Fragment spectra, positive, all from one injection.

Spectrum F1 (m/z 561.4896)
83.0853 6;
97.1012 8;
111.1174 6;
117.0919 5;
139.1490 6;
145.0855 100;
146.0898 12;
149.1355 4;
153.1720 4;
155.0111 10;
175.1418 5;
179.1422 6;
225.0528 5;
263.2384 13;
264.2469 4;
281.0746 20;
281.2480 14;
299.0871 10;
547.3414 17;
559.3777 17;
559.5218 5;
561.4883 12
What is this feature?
Ion formula probably C36H65O4+. Estimated probability 0.58. Retention 9.6 min.
Assigned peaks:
- 561.4883 precursor
- 281.2480 C18H33O2+
- 263.2384 C18H31O+
- 179.1422 C12H19O+
- 145.0855 C7H13O3+
- 139.1490 C10H19+
- 117.0919 C6H13O2+
- 111.1174 C8H15+
- 97.1012 C7H13+
- 83.0853 C6H11+

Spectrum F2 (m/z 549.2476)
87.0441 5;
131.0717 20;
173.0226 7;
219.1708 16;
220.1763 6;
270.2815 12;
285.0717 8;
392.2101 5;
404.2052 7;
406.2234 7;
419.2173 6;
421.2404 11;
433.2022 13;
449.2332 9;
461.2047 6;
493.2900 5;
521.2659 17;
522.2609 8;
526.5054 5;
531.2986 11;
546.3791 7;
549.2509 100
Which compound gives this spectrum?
Fragments with one fitting formula: 87.0441 C4H7O2+. Retention 9.1 min.

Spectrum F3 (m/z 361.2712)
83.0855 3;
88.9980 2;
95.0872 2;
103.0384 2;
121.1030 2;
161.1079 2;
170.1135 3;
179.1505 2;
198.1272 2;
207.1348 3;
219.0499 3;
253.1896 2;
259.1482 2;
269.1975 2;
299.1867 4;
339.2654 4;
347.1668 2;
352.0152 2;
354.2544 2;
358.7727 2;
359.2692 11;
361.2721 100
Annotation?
Ion formula probably C21H38NaO3+. This ion alone may not settle the call. Retention 9.4 min.

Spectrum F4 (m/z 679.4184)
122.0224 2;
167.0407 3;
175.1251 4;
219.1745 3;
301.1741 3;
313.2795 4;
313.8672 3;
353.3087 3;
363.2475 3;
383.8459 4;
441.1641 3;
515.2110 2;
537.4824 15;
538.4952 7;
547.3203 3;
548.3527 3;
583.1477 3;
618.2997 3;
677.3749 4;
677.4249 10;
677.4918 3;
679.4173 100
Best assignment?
Composition C39H60NaO8+; not identified further. This ion alone may not settle the call. Retention 9.8 min.

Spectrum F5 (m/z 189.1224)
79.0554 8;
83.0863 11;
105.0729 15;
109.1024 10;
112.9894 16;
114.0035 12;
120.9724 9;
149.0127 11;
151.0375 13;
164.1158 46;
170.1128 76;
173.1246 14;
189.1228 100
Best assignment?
Fragments with one fitting formula: 83.0863 C6H11+. Retention 9.5 min.

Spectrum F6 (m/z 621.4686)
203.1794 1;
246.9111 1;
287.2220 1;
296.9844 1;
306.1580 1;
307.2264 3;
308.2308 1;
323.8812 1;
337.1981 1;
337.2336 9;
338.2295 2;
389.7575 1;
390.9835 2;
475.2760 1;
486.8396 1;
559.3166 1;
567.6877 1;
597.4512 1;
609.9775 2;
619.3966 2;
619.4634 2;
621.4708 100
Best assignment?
Composition C35H66NaO7+; not identified further. This ion alone may not settle the call. Retention 9.7 min.

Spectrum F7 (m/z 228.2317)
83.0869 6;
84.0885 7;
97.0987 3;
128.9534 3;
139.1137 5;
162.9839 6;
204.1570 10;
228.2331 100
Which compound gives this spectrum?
Ion formula probably C14H30NO+. Retention 9.4 min.

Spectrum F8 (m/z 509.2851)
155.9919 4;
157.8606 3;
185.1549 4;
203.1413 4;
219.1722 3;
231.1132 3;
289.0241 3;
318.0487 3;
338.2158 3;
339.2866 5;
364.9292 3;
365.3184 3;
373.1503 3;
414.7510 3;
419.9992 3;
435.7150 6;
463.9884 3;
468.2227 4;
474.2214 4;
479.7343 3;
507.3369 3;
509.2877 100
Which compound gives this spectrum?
Ion formula probably C29H42NaO6+. This ion alone may not settle the call. Retention 9.4 min.

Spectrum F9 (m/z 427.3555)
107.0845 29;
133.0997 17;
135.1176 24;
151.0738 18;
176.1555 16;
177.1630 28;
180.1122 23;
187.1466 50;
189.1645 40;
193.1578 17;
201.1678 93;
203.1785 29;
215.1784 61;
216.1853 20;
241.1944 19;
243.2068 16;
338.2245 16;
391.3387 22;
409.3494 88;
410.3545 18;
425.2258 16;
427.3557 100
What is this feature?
Ion formula probably C29H47O2+. Retention 9.6 min.

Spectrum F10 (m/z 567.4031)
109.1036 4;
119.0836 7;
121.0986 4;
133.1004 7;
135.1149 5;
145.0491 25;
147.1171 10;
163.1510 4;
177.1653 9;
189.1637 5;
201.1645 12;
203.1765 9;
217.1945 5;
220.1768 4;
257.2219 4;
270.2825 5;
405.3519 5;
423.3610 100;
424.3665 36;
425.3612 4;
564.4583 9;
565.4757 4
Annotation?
Ion formula probably C36H55O5+. Estimated probability 0.88. Retention 9.0 min.
Assigned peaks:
- 425.3612 C26H49O4+
- 423.3610 C30H47O+
- 405.3519 C30H45+
- 217.1945 C16H25+
- 201.1645 C15H21+
- 189.1637 C14H21+
- 177.1653 C13H21+
- 147.1171 C11H15+
- 145.0491 C6H9O4+
- 133.1004 C10H13+
Chance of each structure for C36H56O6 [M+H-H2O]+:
- 0.14 CC1=C(O)C(=O)CC(OC2CC(C)(C)CC3C4=CCC5C6(C)CCC(O)C(C)(CO)C6CCC5(C)C4(C)CCC23C)O1
- 0.86 not listed

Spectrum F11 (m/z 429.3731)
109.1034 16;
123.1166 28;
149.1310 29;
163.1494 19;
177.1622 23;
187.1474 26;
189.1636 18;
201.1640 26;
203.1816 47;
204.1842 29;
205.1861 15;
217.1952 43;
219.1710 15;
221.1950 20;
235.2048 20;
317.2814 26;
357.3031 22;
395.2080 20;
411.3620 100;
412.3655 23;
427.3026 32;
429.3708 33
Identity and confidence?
Composition C29H49O2+; not identified further. A better scan would help confirm this. Retention 9.5 min.

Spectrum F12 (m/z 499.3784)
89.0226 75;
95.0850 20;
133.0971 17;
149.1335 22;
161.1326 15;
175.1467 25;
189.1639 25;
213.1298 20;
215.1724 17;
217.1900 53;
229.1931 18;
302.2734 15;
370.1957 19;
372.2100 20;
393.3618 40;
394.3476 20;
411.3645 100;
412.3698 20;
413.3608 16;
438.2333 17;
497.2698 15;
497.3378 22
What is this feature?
Ion formula probably C32H51O4+. Retention 9.4 min.

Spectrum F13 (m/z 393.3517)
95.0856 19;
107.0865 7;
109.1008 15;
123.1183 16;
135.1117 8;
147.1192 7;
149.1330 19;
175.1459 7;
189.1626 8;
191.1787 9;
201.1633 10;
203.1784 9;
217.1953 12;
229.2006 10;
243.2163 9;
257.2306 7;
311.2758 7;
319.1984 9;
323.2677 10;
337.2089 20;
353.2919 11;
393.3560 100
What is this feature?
Fragments with one fitting formula: 149.1330 C11H17+, 135.1117 C5H15N2O2+, 123.1183 C9H15+, 107.0865 C8H11+, 95.0856 C7H11+. Retention 9.5 min.

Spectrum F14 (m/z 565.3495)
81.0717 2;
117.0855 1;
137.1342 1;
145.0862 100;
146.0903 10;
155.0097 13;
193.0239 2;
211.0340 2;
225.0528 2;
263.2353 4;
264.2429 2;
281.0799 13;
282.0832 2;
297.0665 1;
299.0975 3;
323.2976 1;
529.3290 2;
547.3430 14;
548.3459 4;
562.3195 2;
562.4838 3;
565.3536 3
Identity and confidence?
Ion C28H54O9P+, likely [M+H]+ of C28H53O9P; structure open. Class: Glycerophospholipids. Estimated probability 0.96. Retention 9.5 min.
Assigned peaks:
- 565.3536 precursor
- 547.3430 C28H52O8P+ (H2O lost)
- 263.2353 C18H31O+
- 155.0097 C3H8O5P+
- 145.0862 C7H13O3+

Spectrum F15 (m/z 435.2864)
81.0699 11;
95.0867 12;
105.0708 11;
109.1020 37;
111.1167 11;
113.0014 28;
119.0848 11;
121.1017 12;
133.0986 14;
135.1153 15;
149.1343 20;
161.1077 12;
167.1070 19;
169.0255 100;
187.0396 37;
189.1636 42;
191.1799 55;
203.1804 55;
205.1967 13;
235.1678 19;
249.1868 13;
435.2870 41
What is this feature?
Ion formula probably C22H44O6P+. Estimated probability 0.56. Retention 9.2 min.
Assigned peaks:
- 435.2870 precursor
- 235.1678 C15H23O2+
- 205.1967 C15H25+
- 203.1804 C15H23+
- 191.1799 C14H23+
- 189.1636 C14H21+
- 169.0255 C4H10O5P+
- 167.1070 C10H15O2+
- 121.1017 C9H13+
- 119.0848 C9H11+
- 111.1167 C8H15+
- 109.1020 C8H13+
- 105.0708 C8H9+
- 95.0867 C7H11+
- 81.0699 C6H9+
Chance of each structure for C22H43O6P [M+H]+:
- 0.17 CCCCCC=CCC=CCCCCCCCCOCC(O)COP(=O)(O)OC (in silico)
- 0.83 not listed

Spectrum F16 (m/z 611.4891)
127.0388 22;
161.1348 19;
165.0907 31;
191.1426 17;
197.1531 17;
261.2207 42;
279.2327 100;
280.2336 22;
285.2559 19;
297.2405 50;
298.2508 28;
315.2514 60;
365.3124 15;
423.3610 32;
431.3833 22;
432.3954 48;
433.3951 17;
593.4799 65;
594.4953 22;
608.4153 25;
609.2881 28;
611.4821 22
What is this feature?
Ion formula probably C36H67O7+. Estimated probability 0.64. Retention 9.1 min.
Assigned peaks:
- 611.4821 precursor
- 593.4799 C36H65O6+ (H2O lost)
- 315.2514 C18H35O4+
- 297.2405 C18H33O3+
- 285.2559 C21H33+
- 279.2327 C18H31O2+
- 261.2207 C18H29O+
- 197.1531 C12H21O2+
- 191.1426 C13H19O+
- 165.0907 C10H13O2+
- 127.0388 C6H7O3+

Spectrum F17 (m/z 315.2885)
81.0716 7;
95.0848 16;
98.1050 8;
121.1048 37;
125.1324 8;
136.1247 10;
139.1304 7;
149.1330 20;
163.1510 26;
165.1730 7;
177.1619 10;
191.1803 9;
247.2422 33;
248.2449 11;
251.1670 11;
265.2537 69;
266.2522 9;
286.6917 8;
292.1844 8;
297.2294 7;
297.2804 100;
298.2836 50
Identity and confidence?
Ion formula probably C19H39O3+. A better scan would help confirm this. Estimated probability 0.79. Retention 9.6 min.
Assigned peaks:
- 297.2804 C19H37O2+ (H2O lost)
- 265.2537 C18H33O+ (CH6O2 lost)
- 247.2422 C18H31+ (CH8O3 lost)
- 149.1330 C11H17+
- 125.1324 C9H17+
- 95.0848 C7H11+

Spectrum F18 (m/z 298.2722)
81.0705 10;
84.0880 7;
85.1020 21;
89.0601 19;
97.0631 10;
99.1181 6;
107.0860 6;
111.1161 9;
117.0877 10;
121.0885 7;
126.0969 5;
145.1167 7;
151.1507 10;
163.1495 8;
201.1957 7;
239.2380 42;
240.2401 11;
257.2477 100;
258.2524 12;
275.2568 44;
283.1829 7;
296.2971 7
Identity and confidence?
Composition C18H36NO2+; not identified further. A better scan would help confirm this. Estimated probability 0.92. Retention 10.1 min.
Assigned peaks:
- 257.2477 C16H33O2+ (C2H3N lost)
- 239.2380 C16H31O+ (C2H5NO lost)
- 163.1495 C12H19+
- 111.1161 C8H15+
- 107.0860 C8H11+
- 99.1181 C7H15+
- 85.1020 C6H13+
- 81.0705 C6H9+

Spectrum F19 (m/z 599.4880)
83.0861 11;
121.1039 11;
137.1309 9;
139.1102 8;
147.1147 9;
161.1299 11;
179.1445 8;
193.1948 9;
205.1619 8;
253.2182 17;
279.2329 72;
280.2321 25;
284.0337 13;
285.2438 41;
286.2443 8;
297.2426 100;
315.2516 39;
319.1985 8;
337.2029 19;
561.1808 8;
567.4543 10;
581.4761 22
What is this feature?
Ion formula probably C35H67O7+. Retention 9.7 min.
Assigned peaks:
- 581.4761 C35H65O6+ (H2O lost)
- 315.2516 C18H35O4+
- 297.2426 C18H33O3+
- 285.2438 C17H33O3+
- 279.2329 C18H31O2+
- 253.2182 C16H29O2+
- 193.1948 C14H25+
- 179.1445 C12H19O+
- 83.0861 C6H11+

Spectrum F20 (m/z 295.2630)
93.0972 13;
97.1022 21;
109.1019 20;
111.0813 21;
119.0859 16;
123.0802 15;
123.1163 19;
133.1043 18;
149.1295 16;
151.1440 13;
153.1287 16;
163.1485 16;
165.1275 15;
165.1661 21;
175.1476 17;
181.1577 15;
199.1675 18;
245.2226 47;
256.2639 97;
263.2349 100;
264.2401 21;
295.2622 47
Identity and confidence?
Composition C19H35O2+; not identified further. Retention 9.1 min.

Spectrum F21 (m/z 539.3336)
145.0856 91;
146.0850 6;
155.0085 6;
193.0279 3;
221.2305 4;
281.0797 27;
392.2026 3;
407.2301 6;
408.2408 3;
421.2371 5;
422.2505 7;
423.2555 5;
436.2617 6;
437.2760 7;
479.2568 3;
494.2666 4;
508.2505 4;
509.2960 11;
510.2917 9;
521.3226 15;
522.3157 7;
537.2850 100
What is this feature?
Composition C26H52O9P+; not identified further. Class: Glycerophospholipids. A better scan would help confirm this. Estimated probability 0.90. Retention 9.3 min.
Assigned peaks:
- 521.3226 C26H50O8P+ (H2O lost)
- 421.2371 C20H38O7P+
- 145.0856 C7H13O3+

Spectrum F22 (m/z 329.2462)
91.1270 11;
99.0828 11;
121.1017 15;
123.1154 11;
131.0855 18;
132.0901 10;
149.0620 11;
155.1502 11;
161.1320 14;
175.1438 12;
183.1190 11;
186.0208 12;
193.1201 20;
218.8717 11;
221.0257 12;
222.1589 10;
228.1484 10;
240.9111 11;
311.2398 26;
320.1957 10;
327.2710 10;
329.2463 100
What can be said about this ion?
Ion formula probably C22H33O2+. Retention 9.4 min.

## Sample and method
Sample origin: Mus musculus
Mass spectrometer: Bruker impact HD (Q-TOF)
Preparation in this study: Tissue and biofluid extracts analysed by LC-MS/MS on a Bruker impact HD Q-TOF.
Treatment: poly(I:C) (maternal immune stimulation)
Time: embryonic day 17.5
Dataset: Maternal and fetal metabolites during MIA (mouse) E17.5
Tags: Microbiome, pregnancy, fetomaternal
